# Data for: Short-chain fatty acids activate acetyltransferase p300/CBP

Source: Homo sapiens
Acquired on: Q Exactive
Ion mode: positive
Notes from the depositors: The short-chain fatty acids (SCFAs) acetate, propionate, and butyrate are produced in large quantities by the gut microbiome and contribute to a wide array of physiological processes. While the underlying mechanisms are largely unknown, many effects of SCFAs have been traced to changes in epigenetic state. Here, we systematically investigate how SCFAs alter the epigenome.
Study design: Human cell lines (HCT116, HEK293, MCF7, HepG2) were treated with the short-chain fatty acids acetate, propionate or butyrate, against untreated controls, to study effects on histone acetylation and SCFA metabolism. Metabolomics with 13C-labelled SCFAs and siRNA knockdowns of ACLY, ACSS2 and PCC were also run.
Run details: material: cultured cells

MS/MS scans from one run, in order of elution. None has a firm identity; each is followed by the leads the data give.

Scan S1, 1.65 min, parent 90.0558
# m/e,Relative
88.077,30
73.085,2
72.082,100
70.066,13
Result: No confident formula. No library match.

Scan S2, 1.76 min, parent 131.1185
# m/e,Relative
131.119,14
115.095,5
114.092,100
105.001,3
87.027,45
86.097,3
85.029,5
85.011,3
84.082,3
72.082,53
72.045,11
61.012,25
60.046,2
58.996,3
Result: Likely formula C6H14N2O ([M+H]+, ion C6H15N2O+). Estimated probability 0.87.
Chance of each structure for C6H14N2O [M+H]+: N-acetylputrescine, CC(=O)NCCCCN, p=0.21 | none of these, p=0.79
Peak assignments: m/z 72.045 C3H6NO+ loss of C3H9N | m/z 72.082 C4H10N+ loss of C2H5NO | m/z 114.092 C6H12NO+ loss of NH3 | m/z 131.119 C6H15N2O+ precursor

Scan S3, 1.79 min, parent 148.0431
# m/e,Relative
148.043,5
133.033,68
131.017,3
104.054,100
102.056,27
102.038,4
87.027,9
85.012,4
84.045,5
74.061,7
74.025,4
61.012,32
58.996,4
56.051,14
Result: Tentative composition C5H10NO2S+. Estimated probability 0.52.
Peak assignments: m/z 56.051 C3H6N+ loss of C2H4O2S | m/z 61.012 C2H5S+ loss of C3H5NO2 | m/z 74.025 C2H4NO2+ loss of C3H6S | m/z 74.061 C3H8NO+ loss of C2H2OS | m/z 84.045 C4H6NO+ loss of CH4OS | m/z 85.012 C4H5S+ loss of CH5NO2 | m/z 87.027 C4H7S+ loss of CH3NO2 | m/z 102.038 C4H8NS+ loss of CH2O2 | m/z 102.056 C4H8NO2+ loss of CH2S | m/z 104.054 C4H10NS+ loss of CO2 | m/z 148.043 C5H10NO2S+ precursor
